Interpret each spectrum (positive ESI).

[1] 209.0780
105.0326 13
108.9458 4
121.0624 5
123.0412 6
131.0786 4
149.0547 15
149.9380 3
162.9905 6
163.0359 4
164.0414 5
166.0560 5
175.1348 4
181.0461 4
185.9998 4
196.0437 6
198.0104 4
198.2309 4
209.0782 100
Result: Best ion formula, uncertain: C9H14NaO4+. Eluted at 2.0 min.

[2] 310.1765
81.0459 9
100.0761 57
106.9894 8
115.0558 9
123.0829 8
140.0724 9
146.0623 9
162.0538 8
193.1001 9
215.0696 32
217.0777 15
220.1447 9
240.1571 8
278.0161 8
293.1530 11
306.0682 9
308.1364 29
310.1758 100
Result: Best ion formula, uncertain: C15H24N3O4+. This scan alone may not settle the call. Eluted at 2.0 min.

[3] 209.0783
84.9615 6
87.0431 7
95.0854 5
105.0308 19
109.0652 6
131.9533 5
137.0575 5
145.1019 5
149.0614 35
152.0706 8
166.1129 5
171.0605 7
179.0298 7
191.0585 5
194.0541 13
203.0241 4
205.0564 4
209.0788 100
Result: Best ion formula, uncertain: C9H14NaO4+. Eluted at 2.0 min.

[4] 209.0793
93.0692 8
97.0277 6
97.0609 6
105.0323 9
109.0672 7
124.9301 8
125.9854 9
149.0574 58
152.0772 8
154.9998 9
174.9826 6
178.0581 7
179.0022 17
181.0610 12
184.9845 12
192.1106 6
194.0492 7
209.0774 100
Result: Best ion formula, uncertain: C9H14NaO4+. This scan alone may not settle the call. Eluted at 2.0 min.

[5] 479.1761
85.0299 25
115.0408 25
133.0495 53 C5H9O4+
153.0556 17
154.0629 30 C8H10O3+•
167.0703 23 C9H11O3+
178.0613 34 C10H10O3+•
182.0555 30
185.0817 90
194.0578 62 C10H10O4+•
197.0820 43
209.0797 90 C11H13O4+
220.0684 19
227.0911 100 C11H15O5+
251.0946 28
263.0888 25
281.1004 52 C14H17O6+
299.1093 19
Result: Likely Kelampayoside A, COc1cc(OC2OC(COC3OCC(O)(CO)C3O)C(O)C(O)C2O)cc(OC)c1OC or a close isomer (C20H30O13, [M+H]+). Estimated probability 0.85. Eluted at 2.0 min.
Structure candidates for C20H30O13 [M+H]+, most likely first: Kelampayoside A, COc1cc(OC2OC(COC3OCC(O)(CO)C3O)C(O)C(O)C2O)cc(OC)c1OC 0.23; COc1cc(OC2OC(COC3OCC(O)C(O)C3O)C(O)C(O)C2O)cc(OC)c1OC 0.03; none of these 0.74

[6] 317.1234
105.0340 13 C7H5O+
149.0595 100 C9H9O2+
150.0635 16
152.0460 3
166.0583 3
167.0712 7
170.0591 5
182.0575 6
194.0586 13
195.0645 3
197.0816 14 C10H13O4+
209.0815 28 C11H13O4+
227.0909 3
228.0934 3
251.0969 8
263.0924 8 C14H15O5+ (3 H2O lost)
281.1054 7
299.1100 3
Result: Best ion formula, uncertain: C14H21O8+. Possibly formed in the source. Estimated probability 0.84. Eluted at 2.0 min.

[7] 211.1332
93.0693 7 C7H9+
95.0494 10 C6H7O+
105.0341 46 C7H5O+
117.0963 11
124.0364 8
135.0857 8
147.0415 9
147.0592 12
148.0679 9
149.0588 100 C9H9O2+ (C3H10O lost)
150.0641 6
151.1073 6
153.0929 13
169.0587 5
169.1201 13
175.1149 7
186.9660 11
188.9947 7
Result: Likely formula C12H18O3 ([M+H]+, ion C12H19O3+). This scan alone may not settle the call. Estimated probability 0.89. Eluted at 2.1 min.

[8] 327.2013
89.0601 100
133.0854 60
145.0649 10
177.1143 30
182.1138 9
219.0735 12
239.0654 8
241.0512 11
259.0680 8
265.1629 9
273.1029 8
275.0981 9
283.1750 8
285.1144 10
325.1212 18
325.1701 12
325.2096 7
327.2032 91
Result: Ranked ion formulas (unconfirmed): C14H31O8+ 0.26. Fragments with one fitting formula: 89.0601 C4H9O2+. Often a marker: 89.0601 (polyethylene glycol unit); isomers are possible. Eluted at 2.1 min.

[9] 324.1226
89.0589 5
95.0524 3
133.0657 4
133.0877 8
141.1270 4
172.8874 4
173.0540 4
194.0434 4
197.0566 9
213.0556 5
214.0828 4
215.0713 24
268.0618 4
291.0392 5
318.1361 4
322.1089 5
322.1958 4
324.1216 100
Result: Best ion formula, uncertain: C19H18NO4+. This scan alone may not settle the call. Eluted at 2.1 min.

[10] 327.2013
89.0586 81 C4H9O2+ from *CCOCCO
90.0611 10
107.0709 7 C4H11O3+ from *OCCOCCO
116.0732 6
133.0860 96 C6H13O3+ from *CCOCCOCCO
174.0574 7
177.1126 28 C8H17O4+ from *CCOCCOCCOCCO
178.0727 6
215.0651 9
221.1377 9 C10H21O5+ from *CCOCCOCCOCCOCCO
223.0181 7
237.0889 11
239.1496 7 C10H23O6+ from *OCCOCCOCCOCCOCCO
241.0881 6
275.1164 6
283.1732 12
325.1256 25
327.2007 100 C14H31O8+ precursor
Result: Likely heptaethylene glycol, OCCOCCOCCOCCOCCOCCOCCO (C14H30O8, [M+H]+). This scan alone may not settle the call. Estimated probability 0.71. Eluted at 2.1 min.
Structure candidates for C14H30O8 [M+H]+, most likely first: heptaethylene glycol, OCCOCCOCCOCCOCCOCCOCCO 0.71; none of these 0.29

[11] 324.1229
89.0617 7
102.0813 3
122.0603 6 C7H8NO+
131.0859 3 C10H11+
133.0869 7
159.0799 4 C11H11O+
177.1119 3
185.0393 2
197.0615 9
215.0717 30 C16H9N+•
216.0784 4 C13H12O3+•
217.0666 2
217.0913 3
225.0677 3
293.0967 3
306.1237 4
322.1129 3
324.1220 100 C19H18NO4+ precursor
Result: Best ion formula, uncertain: C19H18NO4+. Estimated probability 0.56. Eluted at 2.1 min.

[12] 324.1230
89.0605 10
109.0517 4 C6H7NO+•
122.0614 5
157.0597 2
159.0784 3
169.0639 5 C12H9O+
171.0397 2
197.0626 3
200.0488 2
215.0698 29 C13H11O3+
216.0733 6
229.0889 2
240.1126 2
279.1052 2
304.1044 3
306.1261 2
307.1068 2
324.1230 100 C19H18NO4+ precursor
Result: Best ion formula, uncertain: C19H18NO4+. Estimated probability 0.59. Eluted at 2.1 min.

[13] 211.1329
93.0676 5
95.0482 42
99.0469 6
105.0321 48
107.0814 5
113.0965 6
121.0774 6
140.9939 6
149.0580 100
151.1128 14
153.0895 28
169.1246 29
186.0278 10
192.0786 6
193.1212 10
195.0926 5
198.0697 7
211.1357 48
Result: Ion formula C12H19O3+; adduct and structure open. This scan alone may not settle the call. Eluted at 2.1 min.

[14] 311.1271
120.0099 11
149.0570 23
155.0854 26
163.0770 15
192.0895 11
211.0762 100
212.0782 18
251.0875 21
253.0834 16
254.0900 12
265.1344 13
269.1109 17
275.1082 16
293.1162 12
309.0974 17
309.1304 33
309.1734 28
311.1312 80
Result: Precursor loses H2O to 293.1162. Fragments with one fitting formula: 155.0854 C12H11+. Eluted at 2.2 min.

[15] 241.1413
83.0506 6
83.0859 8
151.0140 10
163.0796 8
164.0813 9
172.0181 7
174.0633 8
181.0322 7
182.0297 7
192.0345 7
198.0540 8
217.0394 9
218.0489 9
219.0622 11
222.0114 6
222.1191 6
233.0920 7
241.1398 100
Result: Best ion formula, uncertain: C11H22NaO4+. This scan alone may not settle the call. Eluted at 2.2 min.

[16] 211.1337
94.0739 7
99.0438 17 C5H7O2+
105.0317 40
105.0712 8
123.0451 14
129.0647 7
133.0631 6
149.0599 100 C9H9O2+ (C3H10O lost)
150.0595 16
151.1266 6
153.0662 7
164.0190 6
167.0758 12
181.0085 6
181.0357 6
182.0470 8
183.0859 9
211.1341 18 C12H19O3+ precursor
Result: Likely formula C12H18O3 ([M+H]+, ion C12H19O3+). This scan alone may not settle the call. Estimated probability 0.89. Eluted at 2.2 min.

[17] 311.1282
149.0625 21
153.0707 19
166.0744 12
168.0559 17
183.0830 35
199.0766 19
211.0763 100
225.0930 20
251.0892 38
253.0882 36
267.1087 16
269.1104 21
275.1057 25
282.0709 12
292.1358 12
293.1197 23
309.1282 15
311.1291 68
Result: Best ion formula, uncertain: C19H19O4+. This scan alone may not settle the call. Eluted at 2.2 min.

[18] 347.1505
165.0688 9 C13H9+
183.0809 16 C13H11O+
194.0749 5
211.0761 100 C14H11O2+
212.0780 20
225.0900 19 C15H13O2+
233.0948 7 C17H13O+
235.0745 5 C16H11O2+
250.0972 5
251.1017 12
253.0846 17 C16H13O3+ (C3H10O3 lost)
254.0927 7
257.0987 8
269.1169 11 C17H17O3+ (C2H6O3 lost)
275.1084 19
293.1225 9
311.1286 30 C19H19O4+ (2 H2O lost)
312.1328 10
Result: Tentatively Oc1ccc2cc1-c1cc(ccc1O)CC(O)C(O)CC(O)C(O)C2 or a related isomer (C19H22O6, [M+H]+). Estimated probability 0.50. Eluted at 2.2 min.
Structure candidates for C19H22O6 [M+H]+, most likely first: Oc1ccc2cc1-c1cc(ccc1O)CC(O)C(O)CC(O)C(O)C2 0.35; Oc1ccc2cc1-c1cc(ccc1O)CC(O)C(O)C(O)CC(O)C2 0.11; none of these 0.54

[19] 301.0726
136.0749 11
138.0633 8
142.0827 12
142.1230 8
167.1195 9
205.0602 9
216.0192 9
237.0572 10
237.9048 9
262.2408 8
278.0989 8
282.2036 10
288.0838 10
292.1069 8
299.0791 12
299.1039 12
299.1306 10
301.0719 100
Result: Best ion formula, uncertain: C16H14ClN2O2+. This scan alone may not settle the call. Eluted at 2.2 min.

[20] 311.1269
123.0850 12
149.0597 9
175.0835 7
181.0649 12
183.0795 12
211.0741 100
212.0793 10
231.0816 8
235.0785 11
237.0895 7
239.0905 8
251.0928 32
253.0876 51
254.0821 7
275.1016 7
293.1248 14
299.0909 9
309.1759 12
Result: Best ion formula, uncertain: C19H19O4+. Eluted at 2.2 min.

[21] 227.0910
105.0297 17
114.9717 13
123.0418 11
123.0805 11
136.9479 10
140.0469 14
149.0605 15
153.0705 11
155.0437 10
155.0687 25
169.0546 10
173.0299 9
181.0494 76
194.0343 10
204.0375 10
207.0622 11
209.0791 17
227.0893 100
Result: Precursor loses C2H6O to 181.0494. Fragments with one fitting formula: 153.0705 C12H9+, 123.0805 C8H11O+. Eluted at 2.2 min.

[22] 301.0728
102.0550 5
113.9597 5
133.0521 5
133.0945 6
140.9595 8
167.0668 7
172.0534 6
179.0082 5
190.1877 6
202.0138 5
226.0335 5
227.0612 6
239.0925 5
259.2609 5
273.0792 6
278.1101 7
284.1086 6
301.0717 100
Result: Best ion formula, uncertain: C16H14ClN2O2+. This scan alone may not settle the call. Eluted at 2.2 min.

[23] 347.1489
165.0696 7 C13H9+
183.0818 9
211.0749 100 C14H11O2+
212.0788 12
225.0916 21 C15H13O2+
233.0972 7
235.0755 5 C16H11O2+
251.1064 17 C17H15O2+ (C2H8O4 lost)
253.0856 25 C16H13O3+ (C3H10O3 lost)
257.0982 6
265.1246 5
267.1020 6 C17H15O3+ (C2H8O3 lost)
269.1187 9
275.1073 22 C19H15O2+ (H8O4 lost)
293.1177 23 C19H17O3+ (3 H2O lost)
294.1184 4
311.1276 41 C19H19O4+ (2 H2O lost)
312.1311 13
Result: Tentatively Oc1ccc2cc1-c1cc(ccc1O)CC(O)C(O)CC(O)C(O)C2 or a related isomer (C19H22O6, [M+H]+). Estimated probability 0.51. Eluted at 2.3 min.
Structure candidates for C19H22O6 [M+H]+, most likely first: Oc1ccc2cc1-c1cc(ccc1O)CC(O)C(O)CC(O)C(O)C2 0.35; Oc1ccc2cc1-c1cc(ccc1O)CC(O)C(O)C(O)CC(O)C2 0.11; none of these 0.54

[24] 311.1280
149.0638 7
153.0696 8 C12H9+
181.0649 8 C13H9O+
183.0815 21
193.0632 6
202.0783 6
211.0762 100 C14H11O2+
212.0788 17
225.0938 14
249.0947 15
251.1025 11
253.0867 28 C16H13O3+ (C3H6O lost)
254.0912 6
257.0957 9 C19H13O+ (3 H2O lost)
269.1125 8
275.1057 15 C19H15O2+ (2 H2O lost)
293.1109 10
311.1267 28 C19H19O4+ precursor
Result: Likely formula C19H18O4 ([M+H]+, ion C19H19O4+). This scan alone may not settle the call. Estimated probability 0.76. Eluted at 2.3 min.

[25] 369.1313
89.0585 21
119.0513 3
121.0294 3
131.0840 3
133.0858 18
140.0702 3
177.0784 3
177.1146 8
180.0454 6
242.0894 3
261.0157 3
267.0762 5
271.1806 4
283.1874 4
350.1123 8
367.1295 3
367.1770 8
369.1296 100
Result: Ion formula C19H22NaO6+; adduct and structure open. Another ion of the same compound would help confirm this. Eluted at 2.3 min.

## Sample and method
Organism or sample type: Homo sapiens
Acquired on: maXis
Preparation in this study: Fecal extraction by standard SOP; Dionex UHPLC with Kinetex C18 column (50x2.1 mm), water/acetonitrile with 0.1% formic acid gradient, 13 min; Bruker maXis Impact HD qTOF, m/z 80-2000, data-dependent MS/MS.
Sample metadata: material: feces
Project: Danone fermentation study
Tags: fecal, fermentation, fermented foods
